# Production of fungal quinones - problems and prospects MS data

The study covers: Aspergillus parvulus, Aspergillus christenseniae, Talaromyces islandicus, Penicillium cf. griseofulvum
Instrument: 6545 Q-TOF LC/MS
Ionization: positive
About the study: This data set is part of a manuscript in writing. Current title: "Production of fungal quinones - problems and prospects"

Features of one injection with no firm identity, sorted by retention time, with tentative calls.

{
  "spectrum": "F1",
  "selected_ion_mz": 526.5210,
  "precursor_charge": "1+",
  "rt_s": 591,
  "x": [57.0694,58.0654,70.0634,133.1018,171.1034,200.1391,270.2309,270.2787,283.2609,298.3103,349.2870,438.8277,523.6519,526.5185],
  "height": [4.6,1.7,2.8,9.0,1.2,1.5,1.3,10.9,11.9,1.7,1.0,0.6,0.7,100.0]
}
Ion formula probably C33H68NO3+.
Possible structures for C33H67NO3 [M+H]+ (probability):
  CCCCCCCCCCCCCCCC(=O)OCCN(CCO)CCCCCCCCCCCCC (in silico) 0.13
  something else 0.87
Peak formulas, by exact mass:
  m/z 57.0694 C4H9+
  m/z 58.0654 C3H8N+
  m/z 133.1018 C10H13+
  m/z 270.2787 C17H36NO+
  m/z 283.2609 C18H35O2+
  m/z 298.3103 C19H40NO+
  m/z 526.5185 precursor

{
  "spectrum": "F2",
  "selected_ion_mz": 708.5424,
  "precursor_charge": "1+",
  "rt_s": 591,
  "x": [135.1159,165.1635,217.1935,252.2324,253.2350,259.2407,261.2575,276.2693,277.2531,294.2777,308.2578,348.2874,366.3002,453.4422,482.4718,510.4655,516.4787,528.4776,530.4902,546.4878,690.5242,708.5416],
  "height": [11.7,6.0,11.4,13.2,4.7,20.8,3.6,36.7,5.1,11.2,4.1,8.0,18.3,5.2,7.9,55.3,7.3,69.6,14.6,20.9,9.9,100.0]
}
Tentatively the lipid HexCer 35:4;O2 (C41H73NO8, [M+H]+).
Peak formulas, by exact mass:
  m/z 135.1159 C10H15+
  m/z 165.1635 C12H21+
  m/z 217.1935 C16H25+
  m/z 252.2324 C16H30NO+
  m/z 259.2407 C19H31+
  m/z 261.2575 C19H33+
  m/z 276.2693 C19H34N+
  m/z 277.2531 C19H33O+
  m/z 294.2777 C19H36NO+
  m/z 308.2578 C19H34NO2+
  m/z 348.2874 C22H38NO2+
  m/z 366.3002 C22H40NO3+
  m/z 453.4422 C33H57+
  m/z 482.4718 C34H60N+
  m/z 510.4655 C35H60NO+
  m/z 516.4787 C34H62NO2+
  m/z 528.4776 C35H62NO2+
  m/z 530.4902 C35H64NO2+
  m/z 546.4878 C35H64NO3+
  m/z 690.5242 C41H72NO7+
  m/z 708.5416 precursor

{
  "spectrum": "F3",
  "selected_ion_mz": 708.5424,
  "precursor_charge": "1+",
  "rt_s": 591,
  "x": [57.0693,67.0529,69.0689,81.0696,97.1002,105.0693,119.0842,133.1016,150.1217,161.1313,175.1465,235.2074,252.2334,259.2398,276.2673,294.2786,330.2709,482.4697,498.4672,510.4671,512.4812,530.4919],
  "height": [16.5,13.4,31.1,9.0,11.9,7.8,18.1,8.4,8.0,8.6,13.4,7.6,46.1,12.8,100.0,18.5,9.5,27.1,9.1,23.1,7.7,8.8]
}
Tentatively the lipid HexCer 35:4;O2 (C41H73NO8, [M+H]+).
Peak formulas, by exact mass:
  m/z 57.0693 C4H9+
  m/z 67.0529 C5H7+
  m/z 69.0689 C5H9+
  m/z 81.0696 C6H9+
  m/z 97.1002 C7H13+
  m/z 105.0693 C8H9+
  m/z 119.0842 C9H11+
  m/z 133.1016 C10H13+
  m/z 161.1313 C12H17+
  m/z 175.1465 C13H19+
  m/z 259.2398 C19H31+
  m/z 276.2673 C19H34N+
  m/z 294.2786 C19H36NO+
  m/z 482.4697 C34H60N+
  m/z 498.4672 C34H60NO+
  m/z 510.4671 C35H60NO+
  m/z 512.4812 C35H62NO+
  m/z 530.4919 C35H64NO2+

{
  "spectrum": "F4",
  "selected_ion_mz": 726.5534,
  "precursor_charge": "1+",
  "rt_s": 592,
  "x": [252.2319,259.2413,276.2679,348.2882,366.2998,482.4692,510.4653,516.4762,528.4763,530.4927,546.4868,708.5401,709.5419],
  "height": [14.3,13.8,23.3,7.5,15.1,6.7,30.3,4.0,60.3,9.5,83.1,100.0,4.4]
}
Likely the lipid HexCer 35:3;O3 (C41H75NO9, [M+H]+).
Peak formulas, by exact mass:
  m/z 252.2319 C16H30NO+
  m/z 259.2413 C19H31+
  m/z 276.2679 C19H34N+
  m/z 348.2882 C22H38NO2+
  m/z 366.2998 C22H40NO3+
  m/z 482.4692 C34H60N+
  m/z 516.4762 C34H62NO2+
  m/z 528.4763 C35H62NO2+
  m/z 530.4927 C35H64NO2+
  m/z 546.4868 C35H64NO3+
  m/z 708.5401 C41H74NO8+

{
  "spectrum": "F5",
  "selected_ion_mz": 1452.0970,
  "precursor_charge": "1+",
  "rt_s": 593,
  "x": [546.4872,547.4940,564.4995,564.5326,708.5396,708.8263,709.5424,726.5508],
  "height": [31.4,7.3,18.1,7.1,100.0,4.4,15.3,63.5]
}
Composition C82H151N2O18+; not identified further. This ion alone may not settle the call. Some main peaks are unassigned, so the spectrum may be mixed.

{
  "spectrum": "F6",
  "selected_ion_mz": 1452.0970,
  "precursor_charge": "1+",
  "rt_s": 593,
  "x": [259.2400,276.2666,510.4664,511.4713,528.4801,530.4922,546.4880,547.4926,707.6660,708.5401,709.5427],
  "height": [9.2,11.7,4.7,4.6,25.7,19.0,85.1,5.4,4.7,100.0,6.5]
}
Composition C82H151N2O18+; not identified further. This ion alone may not settle the call. Some main peaks are unassigned, so the spectrum may be mixed.

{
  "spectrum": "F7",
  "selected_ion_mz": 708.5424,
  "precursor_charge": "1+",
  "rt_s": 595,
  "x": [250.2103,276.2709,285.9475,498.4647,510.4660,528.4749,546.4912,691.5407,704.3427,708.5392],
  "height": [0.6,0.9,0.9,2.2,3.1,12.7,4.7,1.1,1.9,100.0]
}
Likely the lipid HexCer 35:4;O2 (C41H73NO8, [M+H]+).
Peak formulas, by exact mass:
  m/z 498.4647 C34H60NO+
  m/z 510.4660 C35H60NO+
  m/z 528.4749 C35H62NO2+
  m/z 708.5392 precursor

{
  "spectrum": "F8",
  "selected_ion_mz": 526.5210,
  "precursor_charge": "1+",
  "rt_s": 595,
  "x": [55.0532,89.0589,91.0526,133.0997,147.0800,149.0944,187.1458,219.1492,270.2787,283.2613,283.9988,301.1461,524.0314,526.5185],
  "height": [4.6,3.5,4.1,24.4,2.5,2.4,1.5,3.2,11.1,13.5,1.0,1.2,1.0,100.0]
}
Ion formula probably C33H68NO3+.
Possible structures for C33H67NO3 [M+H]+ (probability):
  CCCCCCCCCCCCCCCC(=O)OCCN(CCO)CCCCCCCCCCCCC (in silico) 0.13
  something else 0.87
Peak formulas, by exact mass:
  m/z 55.0532 C4H7+
  m/z 133.0997 C10H13+
  m/z 149.0944 C10H13O+
  m/z 270.2787 C17H36NO+
  m/z 283.2613 C18H35O2+
  m/z 526.5185 precursor

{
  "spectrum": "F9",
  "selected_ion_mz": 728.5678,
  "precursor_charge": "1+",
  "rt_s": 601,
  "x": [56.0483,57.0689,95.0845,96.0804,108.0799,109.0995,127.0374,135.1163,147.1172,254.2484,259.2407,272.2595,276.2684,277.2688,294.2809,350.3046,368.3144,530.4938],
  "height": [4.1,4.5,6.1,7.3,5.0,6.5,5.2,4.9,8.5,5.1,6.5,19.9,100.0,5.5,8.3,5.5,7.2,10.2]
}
Likely the lipid HexCer 35:2;O3 (C41H77NO9, [M+H]+).
Peak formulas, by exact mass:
  m/z 56.0483 C3H6N+
  m/z 57.0689 C4H9+
  m/z 95.0845 C7H11+
  m/z 96.0804 C6H10N+
  m/z 108.0799 C7H10N+
  m/z 127.0374 C6H7O3+
  m/z 135.1163 C10H15+
  m/z 147.1172 C11H15+
  m/z 254.2484 C16H32NO+
  m/z 259.2407 C19H31+
  m/z 272.2595 C16H34NO2+
  m/z 276.2684 C19H34N+
  m/z 350.3046 C22H40NO2+
  m/z 368.3144 C22H42NO3+
  m/z 530.4938 C35H64NO2+

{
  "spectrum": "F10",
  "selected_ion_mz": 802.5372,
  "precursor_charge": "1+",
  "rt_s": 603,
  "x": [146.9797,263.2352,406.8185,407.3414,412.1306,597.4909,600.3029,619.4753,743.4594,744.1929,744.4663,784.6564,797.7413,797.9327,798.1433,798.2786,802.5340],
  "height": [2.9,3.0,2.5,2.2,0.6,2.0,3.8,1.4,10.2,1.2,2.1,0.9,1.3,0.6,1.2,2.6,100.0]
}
Ion formula probably C44H78NNaO8P+. This scan alone may not settle the call.

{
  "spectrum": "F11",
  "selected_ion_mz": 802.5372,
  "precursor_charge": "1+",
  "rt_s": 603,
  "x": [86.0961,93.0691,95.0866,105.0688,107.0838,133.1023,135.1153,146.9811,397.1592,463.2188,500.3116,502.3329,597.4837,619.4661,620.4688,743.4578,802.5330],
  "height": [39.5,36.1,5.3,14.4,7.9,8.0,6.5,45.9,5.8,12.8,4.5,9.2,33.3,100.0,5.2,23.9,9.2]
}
Ion formula probably C44H78NNaO8P+. Class: Glycerophospholipids.
Peak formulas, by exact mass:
  m/z 86.0961 C5H12N+
  m/z 93.0691 C7H9+
  m/z 105.0688 C8H9+
  m/z 135.1153 C10H15+
  m/z 146.9811 C2H5NaO4P+
  m/z 463.2188 C23H37NaO6P+
  m/z 743.4578 C41H69NaO8P+
  m/z 802.5330 precursor

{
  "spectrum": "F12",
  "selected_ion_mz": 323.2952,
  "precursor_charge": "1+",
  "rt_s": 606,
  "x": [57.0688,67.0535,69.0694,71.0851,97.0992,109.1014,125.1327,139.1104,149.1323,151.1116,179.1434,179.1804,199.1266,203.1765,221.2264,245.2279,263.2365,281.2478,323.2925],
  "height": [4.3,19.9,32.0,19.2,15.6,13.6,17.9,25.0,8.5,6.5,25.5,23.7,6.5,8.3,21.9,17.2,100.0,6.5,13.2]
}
Ion C21H39O2+, likely [M+H]+ of C21H38O2; structure open.
Peak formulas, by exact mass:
  m/z 57.0688 C4H9+
  m/z 67.0535 C5H7+
  m/z 69.0694 C5H9+
  m/z 71.0851 C5H11+
  m/z 109.1014 C8H13+
  m/z 125.1327 C9H17+
  m/z 139.1104 C9H15O+
  m/z 149.1323 C11H17+
  m/z 151.1116 C10H15O+
  m/z 179.1434 C12H19O+
  m/z 221.2264 C16H29+
  m/z 263.2365 C18H31O+
  m/z 281.2478 C18H33O2+
  m/z 323.2925 precursor

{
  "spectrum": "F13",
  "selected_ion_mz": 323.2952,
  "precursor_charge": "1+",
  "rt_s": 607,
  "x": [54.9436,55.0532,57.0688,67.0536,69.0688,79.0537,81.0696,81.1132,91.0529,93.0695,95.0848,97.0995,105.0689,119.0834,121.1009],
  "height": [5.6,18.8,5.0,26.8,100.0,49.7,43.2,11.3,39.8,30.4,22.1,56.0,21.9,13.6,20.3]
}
Tentatively the lipid FA 21:2 (C21H38O2, [M+H]+).
Peak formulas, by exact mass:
  m/z 55.0532 C4H7+
  m/z 57.0688 C4H9+
  m/z 67.0536 C5H7+
  m/z 69.0688 C5H9+
  m/z 79.0537 C6H7+
  m/z 81.0696 C6H9+
  m/z 91.0529 C7H7+
  m/z 93.0695 C7H9+
  m/z 95.0848 C7H11+
  m/z 105.0689 C8H9+
  m/z 121.1009 C9H13+

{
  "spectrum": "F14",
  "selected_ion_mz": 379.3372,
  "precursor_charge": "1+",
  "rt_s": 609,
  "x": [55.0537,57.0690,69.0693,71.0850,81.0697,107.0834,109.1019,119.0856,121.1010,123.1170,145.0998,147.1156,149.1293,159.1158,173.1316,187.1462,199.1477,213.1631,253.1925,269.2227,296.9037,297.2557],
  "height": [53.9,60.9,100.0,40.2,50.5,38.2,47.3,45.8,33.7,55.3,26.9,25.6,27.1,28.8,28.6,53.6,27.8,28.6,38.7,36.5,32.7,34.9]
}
Composition C28H43+; not identified further. Class: Steroids and steroid derivatives. This scan alone may not settle the call.
Possible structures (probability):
  Ergosterol, CC(C)C(C)C=CC(C)C1CCC2C3=CC=C4CC(O)CCC4(C)C3CCC21C as [M+H-H2O]+ 0.23
  CC(C)C(C)C=CC(C)C1CCC2C3C(O)C=C4CC(O)CCC4(C)C3CCC12C as [M+H-2H2O]+ 0.07
  CC1=C(C=CC2=CCCC3(C)C2CCC3C(C)C=CC(C)C(C)C)CC(O)CC1 as [M+H-H2O]+ 0.04
  ergosta-7,22-diene-3beta,6beta-diol, CC(C)C(C)C=CC(C)C1CCC2C3=CC(O)C4CC(O)CCC4(C)C3CCC21C as [M+H-2H2O]+ 0.03
  something else 0.63
Peak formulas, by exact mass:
  m/z 55.0537 C4H7+
  m/z 57.0690 C4H9+
  m/z 69.0693 C5H9+
  m/z 71.0850 C5H11+
  m/z 81.0697 C6H9+
  m/z 109.1019 C8H13+
  m/z 119.0856 C9H11+
  m/z 121.1010 C9H13+
  m/z 123.1170 C9H15+
  m/z 145.0998 C11H13+
  m/z 147.1156 C11H15+
  m/z 159.1158 C12H15+
  m/z 173.1316 C13H17+
  m/z 187.1462 C14H19+
  m/z 199.1477 C15H19+
  m/z 213.1631 C16H21+
  m/z 253.1925 C19H25+
  m/z 297.2557 C22H33+

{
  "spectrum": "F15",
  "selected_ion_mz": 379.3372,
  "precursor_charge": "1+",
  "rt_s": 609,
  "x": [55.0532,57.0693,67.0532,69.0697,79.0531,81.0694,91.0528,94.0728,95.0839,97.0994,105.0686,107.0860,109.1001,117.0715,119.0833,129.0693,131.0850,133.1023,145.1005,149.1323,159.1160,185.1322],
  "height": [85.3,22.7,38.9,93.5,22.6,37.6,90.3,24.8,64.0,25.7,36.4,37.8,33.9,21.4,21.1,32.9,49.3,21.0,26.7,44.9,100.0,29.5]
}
Composition C28H43+; not identified further. Class: Steroids and steroid derivatives. This scan alone may not settle the call.
Possible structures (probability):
  Ergosterol, CC(C)C(C)C=CC(C)C1CCC2C3=CC=C4CC(O)CCC4(C)C3CCC21C as [M+H-H2O]+ 0.23
  CC(C)C(C)C=CC(C)C1CCC2C3C(O)C=C4CC(O)CCC4(C)C3CCC12C as [M+H-2H2O]+ 0.07
  CC1=C(C=CC2=CCCC3(C)C2CCC3C(C)C=CC(C)C(C)C)CC(O)CC1 as [M+H-H2O]+ 0.04
  ergosta-7,22-diene-3beta,6beta-diol, CC(C)C(C)C=CC(C)C1CCC2C3=CC(O)C4CC(O)CCC4(C)C3CCC21C as [M+H-2H2O]+ 0.03
  something else 0.63
Peak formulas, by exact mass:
  m/z 55.0532 C4H7+
  m/z 57.0693 C4H9+
  m/z 67.0532 C5H7+
  m/z 69.0697 C5H9+
  m/z 79.0531 C6H7+
  m/z 81.0694 C6H9+
  m/z 91.0528 C7H7+
  m/z 105.0686 C8H9+
  m/z 107.0860 C8H11+
  m/z 109.1001 C8H13+
  m/z 129.0693 C10H9+
  m/z 131.0850 C10H11+
  m/z 145.1005 C11H13+
  m/z 149.1323 C11H17+
  m/z 159.1160 C12H15+
  m/z 185.1322 C14H17+
